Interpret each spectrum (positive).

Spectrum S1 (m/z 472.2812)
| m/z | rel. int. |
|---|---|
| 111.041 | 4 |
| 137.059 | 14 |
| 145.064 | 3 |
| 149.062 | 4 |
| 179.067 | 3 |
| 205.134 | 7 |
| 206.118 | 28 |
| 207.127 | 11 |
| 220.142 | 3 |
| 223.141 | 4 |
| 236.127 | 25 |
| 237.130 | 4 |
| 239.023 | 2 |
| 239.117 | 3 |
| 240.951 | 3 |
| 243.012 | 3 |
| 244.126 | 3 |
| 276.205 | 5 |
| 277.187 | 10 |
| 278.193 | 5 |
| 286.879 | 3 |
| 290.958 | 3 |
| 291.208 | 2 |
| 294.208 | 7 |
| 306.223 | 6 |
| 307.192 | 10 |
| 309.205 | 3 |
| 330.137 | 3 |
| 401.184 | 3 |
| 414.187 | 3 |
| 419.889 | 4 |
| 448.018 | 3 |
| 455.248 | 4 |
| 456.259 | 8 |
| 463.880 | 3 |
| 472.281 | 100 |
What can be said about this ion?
Tentative composition C26H38N3O5+. This scan alone may not settle the call. RT = 2.7 min.
Peaks: 137.059 = C8H9O2+; 145.064 = C10H9O+; 179.067 = C5H11N2O5+; 205.134 = C12H17N2O+; 206.118 = C12H16NO2+; 236.127 = C13H18NO3+; 239.117 = C15H15N2O+; 291.208 = C17H27N2O2+ (loss of C9H11NO3); 294.208 = C17H28NO3+ (loss of C9H10N2O2); 306.223 = C22H28N+ (loss of C4H10N2O5); 307.192 = C18H27O4+ (loss of C8H11N3O); 309.205 = C18H29O4+ (loss of C8H9N3O); 472.281 = precursor

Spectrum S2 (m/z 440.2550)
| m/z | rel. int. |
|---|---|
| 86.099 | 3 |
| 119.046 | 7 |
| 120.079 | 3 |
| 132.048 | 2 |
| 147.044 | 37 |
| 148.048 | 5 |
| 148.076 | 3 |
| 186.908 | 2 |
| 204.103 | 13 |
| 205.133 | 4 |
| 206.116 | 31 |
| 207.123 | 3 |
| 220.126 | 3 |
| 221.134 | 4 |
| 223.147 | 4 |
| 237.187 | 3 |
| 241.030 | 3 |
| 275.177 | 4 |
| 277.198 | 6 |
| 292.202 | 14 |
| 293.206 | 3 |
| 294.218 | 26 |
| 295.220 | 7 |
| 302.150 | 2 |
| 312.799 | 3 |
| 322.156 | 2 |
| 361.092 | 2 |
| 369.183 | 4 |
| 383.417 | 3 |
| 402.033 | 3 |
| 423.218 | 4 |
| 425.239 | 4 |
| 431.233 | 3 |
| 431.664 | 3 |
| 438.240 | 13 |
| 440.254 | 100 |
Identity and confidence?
C25H34N3O4+; most likely C25H33N3O4 as [M+H]+. No structure assigned. This scan alone may not settle the call. RT = 2.7 min.
Possible structures for C25H33N3O4 [M+H]+ (probability): O=C(C=Cc1ccc(O)cc1)NCCCCNCCCNC(=O)CCc1ccc(O)cc1 (in silico) (16%); something else (84%)
Peaks: 119.046 = C3H7N2O3+; 147.044 = C9H7O2+; 148.076 = C9H10NO+; 204.103 = C12H14NO2+; 205.133 = C12H17N2O+; 206.116 = C12H16NO2+; 221.134 = C17H17+; 223.147 = C17H19+; 292.202 = C16H26N3O2+ (loss of C9H8O2); 294.218 = C16H28N3O2+ (loss of C9H6O2); 302.150 = C16H20N3O3+ (loss of C9H14O); 322.156 = C19H20N3O2+ (loss of C6H14O2); 369.183 = C21H25N2O4+ (loss of C4H9N); 440.254 = precursor

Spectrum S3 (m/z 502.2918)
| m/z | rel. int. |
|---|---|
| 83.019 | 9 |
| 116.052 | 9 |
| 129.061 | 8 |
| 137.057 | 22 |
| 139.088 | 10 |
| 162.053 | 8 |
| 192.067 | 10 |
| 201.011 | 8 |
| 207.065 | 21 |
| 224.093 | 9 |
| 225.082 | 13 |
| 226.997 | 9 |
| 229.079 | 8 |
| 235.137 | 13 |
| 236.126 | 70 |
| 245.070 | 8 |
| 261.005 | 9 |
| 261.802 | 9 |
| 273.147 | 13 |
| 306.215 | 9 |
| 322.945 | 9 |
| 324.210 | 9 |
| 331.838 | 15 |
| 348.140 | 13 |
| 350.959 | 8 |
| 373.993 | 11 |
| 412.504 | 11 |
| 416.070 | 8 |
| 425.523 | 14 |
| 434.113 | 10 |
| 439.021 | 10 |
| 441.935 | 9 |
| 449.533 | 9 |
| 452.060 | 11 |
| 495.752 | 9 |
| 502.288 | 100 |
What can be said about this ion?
Tentative composition C27H40N3O6+. This scan alone may not settle the call. RT = 2.7 min

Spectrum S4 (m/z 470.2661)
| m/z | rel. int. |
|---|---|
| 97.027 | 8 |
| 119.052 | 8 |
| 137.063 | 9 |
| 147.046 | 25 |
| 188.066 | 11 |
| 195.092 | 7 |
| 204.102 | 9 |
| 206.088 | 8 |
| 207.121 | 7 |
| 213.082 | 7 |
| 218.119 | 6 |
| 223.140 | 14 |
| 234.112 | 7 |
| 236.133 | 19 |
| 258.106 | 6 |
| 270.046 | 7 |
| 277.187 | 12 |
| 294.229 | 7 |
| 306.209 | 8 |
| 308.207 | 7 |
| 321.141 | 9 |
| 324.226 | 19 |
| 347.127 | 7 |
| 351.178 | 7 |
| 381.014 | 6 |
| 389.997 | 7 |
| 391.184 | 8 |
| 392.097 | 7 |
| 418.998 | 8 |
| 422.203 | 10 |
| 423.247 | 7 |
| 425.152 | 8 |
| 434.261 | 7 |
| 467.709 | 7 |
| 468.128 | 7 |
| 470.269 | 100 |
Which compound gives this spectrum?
Tentative composition C26H36N3O5+. This scan alone may not settle the call. RT = 2.7 min

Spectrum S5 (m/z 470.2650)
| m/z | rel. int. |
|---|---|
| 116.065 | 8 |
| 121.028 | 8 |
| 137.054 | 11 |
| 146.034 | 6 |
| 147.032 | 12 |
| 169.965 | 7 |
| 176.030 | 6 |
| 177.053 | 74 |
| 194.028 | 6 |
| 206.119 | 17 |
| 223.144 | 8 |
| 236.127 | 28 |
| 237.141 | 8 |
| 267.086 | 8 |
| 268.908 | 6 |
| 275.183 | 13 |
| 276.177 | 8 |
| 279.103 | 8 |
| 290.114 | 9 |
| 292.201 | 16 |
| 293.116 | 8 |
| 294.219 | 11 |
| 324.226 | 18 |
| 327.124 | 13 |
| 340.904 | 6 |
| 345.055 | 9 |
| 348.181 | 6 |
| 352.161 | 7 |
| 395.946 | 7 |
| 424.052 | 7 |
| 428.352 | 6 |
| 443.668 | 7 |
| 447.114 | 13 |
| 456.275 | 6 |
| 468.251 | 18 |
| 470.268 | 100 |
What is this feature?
C26H36N3O5+; most likely C26H35N3O5 as [M+H]+. No structure assigned. This scan alone may not settle the call. RT = 2.7 min.
Peaks: 121.028 = C7H5O2+; 146.034 = C7H4N3O+; 176.030 = C4H6N3O5+; 223.144 = C12H19N2O2+; 236.127 = C13H18NO3+; 237.141 = C16H17N2+; 276.177 = C20H22N+ (loss of C6H14N2O5); 279.103 = C18H15O3+ (loss of C8H21N3O2); 290.114 = C14H16N3O4+ (loss of C12H20O); 292.201 = C16H26N3O2+ (loss of C10H10O3); 293.116 = C19H17O3+ (loss of C7H19N3O2); 294.219 = C16H28N3O2+ (loss of C10H8O3); 324.226 = C17H30N3O3+ (loss of C9H6O2); 327.124 = C19H19O5+ (loss of C7H17N3); 348.181 = C19H26NO5+ (loss of C7H10N2); 470.268 = precursor

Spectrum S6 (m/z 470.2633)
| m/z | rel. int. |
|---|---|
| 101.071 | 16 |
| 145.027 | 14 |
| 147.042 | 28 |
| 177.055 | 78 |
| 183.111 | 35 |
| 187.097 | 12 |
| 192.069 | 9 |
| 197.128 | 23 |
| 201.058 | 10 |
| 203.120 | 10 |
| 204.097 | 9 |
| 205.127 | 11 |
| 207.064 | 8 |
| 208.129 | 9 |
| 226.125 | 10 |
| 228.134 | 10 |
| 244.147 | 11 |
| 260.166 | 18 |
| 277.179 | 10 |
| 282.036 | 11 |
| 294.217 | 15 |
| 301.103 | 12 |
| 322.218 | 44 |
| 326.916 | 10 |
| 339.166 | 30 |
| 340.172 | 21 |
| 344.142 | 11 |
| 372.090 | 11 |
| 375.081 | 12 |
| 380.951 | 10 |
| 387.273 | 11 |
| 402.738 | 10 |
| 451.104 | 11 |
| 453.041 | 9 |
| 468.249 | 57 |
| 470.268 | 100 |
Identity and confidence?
Tentative composition C26H36N3O5+. This scan alone may not settle the call. RT = 2.8 min.
Peaks: 101.071 = C4H9N2O+; 177.055 = C10H9O3+; 187.097 = C9H15O4+; 197.128 = C10H17N2O2+; 204.097 = C7H14N3O4+; 208.129 = C7H18N3O4+; 228.134 = C10H18N3O3+; 260.166 = C16H22NO2+; 277.179 = C17H25O3+ (loss of C9H11N3O2); 294.217 = C16H28N3O2+ (loss of C10H8O3); 322.218 = C22H28NO+ (loss of C4H8N2O4); 340.172 = C24H22NO+ (loss of C2H14N2O4); 470.268 = precursor

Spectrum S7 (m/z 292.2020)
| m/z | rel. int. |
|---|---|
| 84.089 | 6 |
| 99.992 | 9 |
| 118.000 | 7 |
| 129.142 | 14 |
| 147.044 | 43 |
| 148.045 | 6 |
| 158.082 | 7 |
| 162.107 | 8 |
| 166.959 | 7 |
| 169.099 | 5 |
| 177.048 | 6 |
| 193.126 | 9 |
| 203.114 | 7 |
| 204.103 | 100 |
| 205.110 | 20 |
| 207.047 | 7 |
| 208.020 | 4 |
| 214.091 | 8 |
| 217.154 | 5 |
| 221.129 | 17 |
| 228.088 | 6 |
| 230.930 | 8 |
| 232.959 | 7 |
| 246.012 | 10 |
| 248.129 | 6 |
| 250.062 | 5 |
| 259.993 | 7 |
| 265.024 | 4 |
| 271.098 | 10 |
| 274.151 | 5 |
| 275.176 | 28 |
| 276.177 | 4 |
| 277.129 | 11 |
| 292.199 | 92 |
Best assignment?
Precursor loses NH3 to 275.176. Formula candidates: C16H26N3O2+ 0.82. If right, neutral C16H25N3O2, [M+H]+. Under C16H26N3O2+: assigned ions: 275.176 C16H23N2O2+, 221.129 C12H17N2O2+, 204.103 C12H14NO2+, 147.044 C9H7O2+. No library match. RT = 2.8 min

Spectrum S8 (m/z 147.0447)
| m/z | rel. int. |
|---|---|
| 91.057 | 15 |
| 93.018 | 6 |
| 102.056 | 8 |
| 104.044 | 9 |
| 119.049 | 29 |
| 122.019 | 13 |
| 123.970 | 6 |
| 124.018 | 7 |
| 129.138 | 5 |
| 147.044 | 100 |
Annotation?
Tentative composition C9H7O2+. This scan alone may not settle the call. RT = 2.8 min

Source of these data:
Organism: Homo sapiens
MS platform: impact
Preparation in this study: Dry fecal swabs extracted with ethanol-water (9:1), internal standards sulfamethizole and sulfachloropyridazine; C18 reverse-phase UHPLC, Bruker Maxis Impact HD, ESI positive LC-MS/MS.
Material: feces
Method: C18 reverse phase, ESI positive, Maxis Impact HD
Time: day 18
Extract: ethanol-water (9:1)
Clinical group: healthy
Dataset: Malawi Legume Study
